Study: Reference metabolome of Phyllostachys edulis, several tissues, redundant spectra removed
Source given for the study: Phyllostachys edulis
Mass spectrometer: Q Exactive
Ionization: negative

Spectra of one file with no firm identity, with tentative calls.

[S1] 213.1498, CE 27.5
183.1392 27 C11H19O2- loss of CH2O
195.1393 23 C12H19O2- loss of H2O
196.1426 1
197.9921 4
213.1499 100 C12H21O3- precursor
Assignment: C12H21O3-; most likely C12H22O3 as [M-H]-. No structure assigned.

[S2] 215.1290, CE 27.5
59.0138 3 C2H3O2-
65.0033 3 C4HO-
144.0092 9
153.1287 52 C10H17O- loss of CH2O3
172.0529 3
197.1184 47 C11H17O3- loss of H2O
198.1217 2
200.0481 31
215.1287 100 C11H19O4- precursor
Assignment: Tentatively Undecanedioic acid, O=C(O)CCCCCCCCCC(=O)O (C11H20O4, [M-H]-). Class: Fatty Acyls.
Structure candidates for C11H20O4 [M-H]-, most likely first: Undecanedioic acid, O=C(O)CCCCCCCCCC(=O)O: 57% | not listed: 43%

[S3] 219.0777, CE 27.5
72.0092 12 C2H2NO2-
74.0248 34 C2H4NO2-
86.0249 6 C3H4NO2-
130.0663 5 C9H8N- loss of C2H3NO3
132.0457 100 C8H6NO- loss of C3H5NO2
144.0457 84 C9H6NO- loss of C2H5NO2
147.0456 5 C9H7O2- loss of C2H4N2O
157.0772 37 C10H9N2- loss of CH2O3
158.0614 15 C10H8NO- loss of CH3NO2
175.0405 6 C10H7O3- loss of CH4N2
175.0880 24 C10H11N2O- loss of CO2
201.0674 6 C11H9N2O2- loss of H2O
204.0426 6
219.0782 87 C11H11N2O3- precursor
Assignment: Tentatively Oxindolylalanine, NC(CC1C(=O)Nc2ccccc21)C(=O)O (C11H12N2O3, [M-H]-). Class: Indoles and derivatives.
Structure candidates for C11H12N2O3 [M-H]-, most likely first: Oxindolylalanine, NC(CC1C(=O)Nc2ccccc21)C(=O)O: 57% | 2-amino-3-(3-hydroxyindol-3-yl)propanoic acid, NC(CC1(O)C=Nc2ccccc21)C(=O)O: 4% | O=C(O)C1CC2c3ccccc3NOC2N1: 3% | not listed: 36%

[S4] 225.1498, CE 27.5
59.0139 6 C2H3O2-
65.0033 2 C4HO-
109.0661 2 C7H9O-
136.9882 2
137.0241 2
163.1492 2 C12H19- loss of CH2O3
181.1234 2 C11H17O2- loss of C2H4O
195.0300 2
195.1391 9 C12H19O2- loss of CH2O
197.1546 4 C12H21O2- loss of CO
207.1032 6
207.1391 25 C13H19O2- loss of H2O
210.0533 2
225.1497 100 C13H21O3- precursor
Assignment: Tentatively the lipid FA 13:2;O (C13H22O3, [M-H]-).

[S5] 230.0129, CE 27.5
73.0117 7 C3H5S-
82.0300 5 C4H4NO-
96.0456 30 C5H6NO-
98.9913 4 C4H3OS-
108.0457 27 C6H6NO-
114.0021 90 C4H4NOS-
142.0334 100 C6H8NOS- loss of C2O4
186.0231 38 C7H8NO3S- loss of CO2
230.0130 76 C8H8NO5S- precursor
Assignment: Tentatively O=C(O)C1CSC2(C(=O)O)CCC(=O)N12 (C8H9NO5S, [M-H]-). Class: Carboxylic acids and derivatives.
Structure candidates for C8H9NO5S [M-H]-, most likely first: O=C(O)C1CSC2(C(=O)O)CCC(=O)N12: 54% | not listed: 46%

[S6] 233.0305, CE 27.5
59.0138 100 C2H3O2-
71.0139 35 C3H3O2-
83.0139 11 C4H3O2-
93.0347 64 C6H5O-
96.9602 19
111.0090 14 C5H3O3-
129.0196 21 C5H5O4-
143.0504 11
145.0087 27
145.0660 47
160.8925 17
173.0457 21
188.9984 14
189.0559 20
Assignment: C8H9O8-; most likely C8H10O8 as [M-H]-. No structure assigned.

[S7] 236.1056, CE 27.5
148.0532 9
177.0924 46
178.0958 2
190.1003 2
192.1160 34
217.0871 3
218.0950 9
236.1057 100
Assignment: Formula candidates: C9H19NO4P-, score 0.12. Neutral losses: H2O to 218.0950, CO2 to 192.1160.

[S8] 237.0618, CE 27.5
71.0139 4 C3H3O2-
78.9592 5
87.0089 100 C3H3O3-
115.0039 6 C4H3O4-
120.9967 8
129.0196 16 C5H5O4-
237.0614 8 C8H13O8- precursor
Assignment: Tentatively O=C(O)C(=O)CC(O)C(O)C(O)C(O)CO (C8H14O8, [M-H]-).
Structure candidates for C8H14O8 [M-H]-, most likely first: O=C(O)C(=O)CC(O)C(O)C(O)C(O)CO: 51% | 3-Deoxy-manno-oct-2-ulosonic acid, O=C(O)C1(O)CC(O)C(O)C(C(O)CO)O1: 26% | not listed: 23%

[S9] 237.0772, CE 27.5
147.0090 15
179.0352 37 C9H7O4- loss of C3H6O
207.0301 100 C10H7O5- loss of C2H6
208.0338 4
222.0536 87 C11H10O5-•
237.0769 36 C12H13O5- precursor
Assignment: [M-H]- of C12H14O5; probably Methyl sinapate, COC(=O)C=Cc1cc(OC)c(O)c(OC)c1 or a near isomer.
Structure candidates for C12H14O5 [M-H]-, most likely first: Methyl sinapate, COC(=O)C=Cc1cc(OC)c(O)c(OC)c1: 35% | not listed: 65%

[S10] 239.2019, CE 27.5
59.0139 5 C2H3O2-
221.1914 1 C15H25O- loss of H2O
239.2019 100 C15H27O2- precursor
Assignment: C15H27O2-; most likely C15H28O2 as [M-H]-. No structure assigned.
Structure candidates for C15H28O2 [M-H]-, most likely first: CC(C)(O)C1CCC2(C)CCCC(C)(O)C2C1: 10% | not listed: 90%

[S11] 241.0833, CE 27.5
59.0139 6 C2H3O2-
69.8982 8
96.9604 3
125.0362 8 C5H5N2O2-
151.0516 19 C7H7N2O2- loss of C3H6O3
153.0126 21
163.0046 6
178.0278 8 C9H6O4-•
181.0151 3 C8H5O5- loss of C2H8N2
181.0512 4 C9H9O4- loss of CH4N2O
193.0513 6
211.0620 9
226.0484 3
241.0839 100 C10H13N2O5- precursor
Assignment: Tentative composition C10H13N2O5-.
Structure candidates for C10H14N2O5 [M-H]-, most likely first: Thymidine, Cc1cn(C2CC(O)C(CO)O2)c(=O)[nH]c1=O: 39% | Cn1cc(C2CC(O)C(CO)O2)c(O)nc1=O: 4% | not listed: 57%

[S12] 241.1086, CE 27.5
169.1236 100 C10H17O2- loss of C2O3
197.1184 19 C11H17O3- loss of CO2
241.1085 39 C12H17O5- precursor
Assignment: Tentatively the lipid FA 12:3;O3 (C12H18O5, [M-H]-).

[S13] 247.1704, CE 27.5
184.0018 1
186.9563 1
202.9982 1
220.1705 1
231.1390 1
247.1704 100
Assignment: C16H23O2-; most likely C16H24O2 as [M-H]-. No structure assigned.

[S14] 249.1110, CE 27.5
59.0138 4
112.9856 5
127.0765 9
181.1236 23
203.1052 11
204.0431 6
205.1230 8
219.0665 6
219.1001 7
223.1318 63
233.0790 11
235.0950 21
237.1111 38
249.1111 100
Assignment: Neutral losses: CH2O to 219.1001, CH2O2 to 203.1052. Small ions: 127.0765 C7H11O2-, 59.0138 C2H3O2-.

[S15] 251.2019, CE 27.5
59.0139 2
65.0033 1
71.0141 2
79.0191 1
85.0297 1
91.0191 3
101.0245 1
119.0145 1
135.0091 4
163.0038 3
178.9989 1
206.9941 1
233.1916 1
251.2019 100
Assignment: Composition C16H27O2-; not identified further.

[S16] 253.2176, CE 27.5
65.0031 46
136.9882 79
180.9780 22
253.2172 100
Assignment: Tentative composition C16H29O2-.

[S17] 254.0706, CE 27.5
79.9574 12
80.9653 5 HO3S-
106.9810 9 C2H3O3S-
124.0075 61 C2H6NO3S-
152.0024 14 C3H6NO4S-
254.0705 100 C8H16NO6S- precursor
Assignment: Tentatively CC(C)(CO)C(O)C(=O)NCCS(=O)(=O)O (C8H17NO6S, [M-H]-). Class: Fatty Acyls.
Structure candidates for C8H17NO6S [M-H]-, most likely first: CC(C)(CO)C(O)C(=O)NCCS(=O)(=O)O: 66% | not listed: 34%

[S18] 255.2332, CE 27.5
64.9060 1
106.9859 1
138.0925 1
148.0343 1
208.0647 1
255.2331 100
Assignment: Composition C16H31O2-; not identified further.

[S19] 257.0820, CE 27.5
69.0346 10 C4H5O-
79.0189 8 C5H3O-
81.0347 19 C5H5O-
95.0140 5 C5H3O2-
97.0295 5 C5H5O2-
107.0140 47
108.0220 11 C6H4O2-•
123.0091 11
124.0167 4
136.0168 5
151.0038 33
242.0586 100 C14H10O4-•
243.0621 6
257.0821 41 C15H13O4- precursor
Assignment: [M-H]- of C15H14O4; a weak lead is benzyl 4-hydroxy-3-methoxybenzoate, COc1cc(C(=O)OCc2ccccc2)ccc1O or something close to it. Class: Benzene and substituted derivatives.
Structure candidates for C15H14O4 [M-H]-, most likely first: benzyl 4-hydroxy-3-methoxybenzoate, COc1cc(C(=O)OCc2ccccc2)ccc1O: 10% | not listed: 90%

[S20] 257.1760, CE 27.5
195.1756 48 C13H23O- loss of CH2O3
196.1785 3
219.8452 3
221.8435 8
239.1655 50 C14H23O3- loss of H2O
257.1761 100 C14H25O4- precursor
Assignment: Likely the lipid FA 14:1;O2 (C14H26O4, [M-H]-).

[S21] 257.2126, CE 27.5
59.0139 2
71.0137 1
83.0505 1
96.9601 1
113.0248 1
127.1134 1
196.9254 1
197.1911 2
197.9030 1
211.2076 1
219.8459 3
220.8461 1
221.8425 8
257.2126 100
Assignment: Tentative composition C15H29O3-.

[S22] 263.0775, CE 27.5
59.0139 100 C2H3O2-
Assignment: C10H15O8-; most likely C10H16O8 as [M-H]-. No structure assigned.

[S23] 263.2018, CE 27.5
59.0140 2 C2H3O2-
71.0138 1 C3H3O2-
127.0761 1 C7H11O2-
219.2140 1
245.1921 1 C17H25O- loss of H2O
261.1866 1
263.2017 100 C17H27O2- precursor
Assignment: Tentatively the lipid FA 17:3 (C17H28O2, [M-H]-).

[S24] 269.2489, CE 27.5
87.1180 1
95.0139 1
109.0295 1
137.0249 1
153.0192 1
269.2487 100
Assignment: Composition C17H33O2-; not identified further.

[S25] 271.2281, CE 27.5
59.0137 2 C2H3O2-
68.9956 2
71.0501 2 C4H7O-
99.0816 3 C6H11O-
108.0218 2
112.9857 2
155.1443 4 C10H19O-
176.9879 3
211.2077 2 C14H27O- loss of C2H4O2
225.2228 7 C15H29O- loss of CH2O2
227.2019 3 C14H27O2- loss of C2H4O
253.2173 2 C16H29O2- loss of H2O
269.2122 1
271.2280 100 C16H31O3- precursor
Assignment: Tentative composition C16H31O3-. This spectrum alone may not be enough to confirm it.

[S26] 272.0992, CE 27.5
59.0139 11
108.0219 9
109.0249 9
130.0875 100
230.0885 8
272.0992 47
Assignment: Formula candidates: C8H18NO9-, score 0.68. Assuming C8H18NO9-: fragment formulas: 230.0885 C6H16NO8-, 59.0139 C2H3O2-.

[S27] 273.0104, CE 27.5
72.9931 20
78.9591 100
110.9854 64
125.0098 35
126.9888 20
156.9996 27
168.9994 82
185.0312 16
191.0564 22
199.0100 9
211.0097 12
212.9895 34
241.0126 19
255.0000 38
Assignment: Formula candidates: C10H10ClN2O3S-, score 0.17; C9H10N2O4PS-, score 0.13. Neutral losses: H2O to 255.0000, C2H4O2 to 212.9895. Small ions: 72.9931 C2HO3-.

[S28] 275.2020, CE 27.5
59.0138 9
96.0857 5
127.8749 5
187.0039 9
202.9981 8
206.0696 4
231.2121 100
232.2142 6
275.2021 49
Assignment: Formula candidates: C18H27O2-, score 0.62. Assuming C18H27O2-: fragments: 231.2121 C17H27-, 59.0138 C2H3O2-. Neutral losses: CO2 to 231.2121.

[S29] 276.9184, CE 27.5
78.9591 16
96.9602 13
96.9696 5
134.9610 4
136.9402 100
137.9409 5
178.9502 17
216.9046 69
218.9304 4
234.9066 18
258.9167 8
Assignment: Likely inorganic or metal-containing ion.
